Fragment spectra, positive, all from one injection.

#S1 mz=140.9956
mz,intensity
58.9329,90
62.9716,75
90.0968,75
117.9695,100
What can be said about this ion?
Reads as inorganic or metal-containing ion. Observed at 6.8 min. Energy setting: 50.

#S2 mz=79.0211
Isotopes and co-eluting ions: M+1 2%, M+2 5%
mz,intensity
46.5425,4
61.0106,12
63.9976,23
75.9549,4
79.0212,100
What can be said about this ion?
Composition C2H7OS+; not identified further. Observed at 6.8 min. Energy setting: 50.
Possible structures for C2H6OS [M+H]+ (probability): Dimethyl sulfoxide, C[S+](C)[O-] 10% | 2-Mercaptoethanol, OCCS 3% | not listed 87%
Annotated peaks: 79.0212: C2H7OS+ precursor | 61.0106: C2H5S+ loss of H2O

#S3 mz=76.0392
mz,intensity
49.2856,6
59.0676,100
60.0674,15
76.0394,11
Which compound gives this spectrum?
Best ion formula, uncertain: C2H6NO2+. This scan alone may not settle the call. The spectrum may be mixed. Observed at 6.8 min. Energy setting: 50.

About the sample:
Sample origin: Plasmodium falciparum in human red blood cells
Mass spectrometer: Thermo Orbitrap Exploris 240
Health: infected
Dose: 41 µM
Strain: PfD7-GFP
Material: red blood cells
Time: 8 h
Sample: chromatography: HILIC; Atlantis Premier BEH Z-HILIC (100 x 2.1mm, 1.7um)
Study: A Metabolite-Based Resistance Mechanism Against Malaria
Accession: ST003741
